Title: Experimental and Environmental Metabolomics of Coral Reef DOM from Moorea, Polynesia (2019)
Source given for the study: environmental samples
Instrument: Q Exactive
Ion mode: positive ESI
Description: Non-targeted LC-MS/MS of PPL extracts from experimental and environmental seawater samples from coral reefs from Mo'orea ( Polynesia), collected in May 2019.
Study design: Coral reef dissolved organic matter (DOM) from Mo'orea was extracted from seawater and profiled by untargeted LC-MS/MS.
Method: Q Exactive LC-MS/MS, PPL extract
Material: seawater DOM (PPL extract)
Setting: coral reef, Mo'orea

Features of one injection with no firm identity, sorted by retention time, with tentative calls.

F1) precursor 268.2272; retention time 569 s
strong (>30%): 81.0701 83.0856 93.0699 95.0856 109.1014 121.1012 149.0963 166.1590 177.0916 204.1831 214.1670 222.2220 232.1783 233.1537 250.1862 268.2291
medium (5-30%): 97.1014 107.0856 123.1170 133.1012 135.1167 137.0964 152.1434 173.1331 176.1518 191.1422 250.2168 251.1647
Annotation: Composition C16H30NO2+; not identified further.
Assigned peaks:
- m/z 268.2291 precursor
- m/z 250.2168 C16H28NO+ (loss of H2O)
- m/z 222.2220 C15H28N+ (loss of CH2O2)
- m/z 191.1422 C13H19O+ (loss of C3H11NO)
- m/z 173.1331 C13H17+ (loss of C3H13NO2)
- m/z 166.1590 C11H20N+
- m/z 152.1434 C10H18N+
- m/z 137.0964 C9H13O+
- m/z 135.1167 C10H15+
- m/z 133.1012 C10H13+
- m/z 123.1170 C9H15+
- m/z 121.1012 C9H13+
- m/z 109.1014 C8H13+
- m/z 107.0856 C8H11+
- m/z 97.1014 C7H13+
- m/z 95.0856 C7H11+
- m/z 93.0699 C7H9+
- m/z 83.0856 C6H11+
- m/z 81.0701 C6H9+

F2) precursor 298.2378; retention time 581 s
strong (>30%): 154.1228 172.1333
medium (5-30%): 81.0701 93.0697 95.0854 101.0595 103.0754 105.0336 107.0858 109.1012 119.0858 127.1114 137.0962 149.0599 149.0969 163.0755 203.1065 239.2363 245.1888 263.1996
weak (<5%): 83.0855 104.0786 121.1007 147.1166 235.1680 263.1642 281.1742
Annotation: C17H32NO3+; most likely C17H31NO3 as [M+H]+. No structure assigned.
Candidates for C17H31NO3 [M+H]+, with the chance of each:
- 2-[1-[(octanoylamino)methyl]cyclohexyl]acetic acid, CCCCCCCC(=O)NCC1(CC(=O)O)CCCCC1 18%
- none of these 82%
Assigned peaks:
- m/z 239.2363 C16H31O+ (loss of CHNO2)
- m/z 172.1333 C9H18NO2+
- m/z 163.0755 C10H11O2+
- m/z 154.1228 C9H16NO+
- m/z 149.0969 C10H13O+
- m/z 149.0599 C9H9O2+
- m/z 147.1166 C11H15+
- m/z 137.0962 C9H13O+
- m/z 127.1114 C8H15O+
- m/z 121.1007 C9H13+
- m/z 119.0858 C9H11+
- m/z 109.1012 C8H13+
- m/z 107.0858 C8H11+
- m/z 105.0336 C7H5O+
- m/z 103.0754 C5H11O2+
- m/z 101.0595 C5H9O2+
- m/z 95.0854 C7H11+
- m/z 93.0697 C7H9+
- m/z 83.0855 C6H11+
- m/z 81.0701 C6H9+

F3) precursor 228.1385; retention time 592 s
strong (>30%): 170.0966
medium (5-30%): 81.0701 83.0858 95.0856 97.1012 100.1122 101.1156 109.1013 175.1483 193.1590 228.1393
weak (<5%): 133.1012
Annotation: C15H18NO+; most likely C15H17NO as [M+H]+. No structure assigned.
Assigned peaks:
- m/z 228.1393 precursor
- m/z 170.0966 C12H12N+ (loss of C3H6O)
- m/z 133.1012 C10H13+ (loss of C5H5NO)
- m/z 109.1013 C8H13+
- m/z 97.1012 C7H13+
- m/z 95.0856 C7H11+
- m/z 83.0858 C6H11+
- m/z 81.0701 C6H9+

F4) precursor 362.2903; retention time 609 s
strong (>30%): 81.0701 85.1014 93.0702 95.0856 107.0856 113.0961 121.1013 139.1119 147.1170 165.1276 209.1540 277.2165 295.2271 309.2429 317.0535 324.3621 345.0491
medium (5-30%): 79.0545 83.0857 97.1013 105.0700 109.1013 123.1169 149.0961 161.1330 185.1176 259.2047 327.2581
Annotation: A weak lead: FA 18:1;O3 methyl ester, C19H36O5, [M+NH4]+.
Assigned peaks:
- m/z 309.2429 C19H33O3+ (loss of 2 H2O + NH3)
- m/z 295.2271 C18H31O3+ (loss of CH9NO2)
- m/z 277.2165 C18H29O2+ (loss of CH11NO3)
- m/z 185.1176 C10H17O3+
- m/z 165.1276 C11H17O+
- m/z 161.1330 C12H17+
- m/z 149.0961 C10H13O+
- m/z 147.1170 C11H15+
- m/z 139.1119 C9H15O+
- m/z 123.1169 C9H15+
- m/z 121.1013 C9H13+
- m/z 113.0961 C7H13O+
- m/z 109.1013 C8H13+
- m/z 107.0856 C8H11+
- m/z 105.0700 C8H9+
- m/z 97.1013 C7H13+
- m/z 95.0856 C7H11+
- m/z 93.0702 C7H9+
- m/z 85.1014 C6H13+
- m/z 83.0857 C6H11+
- m/z 81.0701 C6H9+
- m/z 79.0545 C6H7+

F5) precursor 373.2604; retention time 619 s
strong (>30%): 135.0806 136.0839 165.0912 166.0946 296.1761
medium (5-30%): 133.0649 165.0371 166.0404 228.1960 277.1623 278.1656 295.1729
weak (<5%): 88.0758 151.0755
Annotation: Low-mass fragments fit 165.0912 C10H13O2+, 135.0806 C9H11O+.

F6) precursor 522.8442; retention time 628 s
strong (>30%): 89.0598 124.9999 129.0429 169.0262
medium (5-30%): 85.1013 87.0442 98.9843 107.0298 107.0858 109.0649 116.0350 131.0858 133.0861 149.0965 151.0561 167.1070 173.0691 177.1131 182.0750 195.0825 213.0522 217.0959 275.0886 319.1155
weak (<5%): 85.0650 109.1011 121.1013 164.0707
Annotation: Low-mass fragments fit 167.1070 C10H15O2+, 149.0965 C10H13O+, 133.0861 C6H13O3+, 131.0858 C10H11+, 109.0649 C7H9O+, 107.0858 C8H11+, 89.0598 C4H9O2+, 87.0442 C4H7O2+, 85.1013 C6H13+. Commonly read as 133.0861 (polyethylene glycol unit), 89.0598 (polyethylene glycol unit), though other structures fit.

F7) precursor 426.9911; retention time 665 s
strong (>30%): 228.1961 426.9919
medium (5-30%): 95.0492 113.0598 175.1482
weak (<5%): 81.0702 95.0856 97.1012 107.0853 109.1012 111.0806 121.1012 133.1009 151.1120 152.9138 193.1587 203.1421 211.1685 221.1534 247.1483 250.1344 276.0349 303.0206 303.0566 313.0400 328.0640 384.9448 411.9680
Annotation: Low-mass fragments fit 151.1120 C10H15O+, 133.1009 C10H13+, 121.1012 C9H13+, 113.0598 C6H9O2+, 111.0806 C7H11O+, 109.1012 C8H13+, 107.0853 C8H11+, 97.1012 C7H13+, 95.0856 C7H11+, 95.0492 C6H7O+, 81.0702 C6H9+.

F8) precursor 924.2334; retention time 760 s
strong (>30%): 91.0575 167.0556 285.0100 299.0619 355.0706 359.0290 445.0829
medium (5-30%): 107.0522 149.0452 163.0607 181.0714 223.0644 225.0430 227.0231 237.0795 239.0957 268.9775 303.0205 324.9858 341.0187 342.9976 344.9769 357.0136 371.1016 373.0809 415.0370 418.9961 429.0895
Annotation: Reads as siloxane background ion.
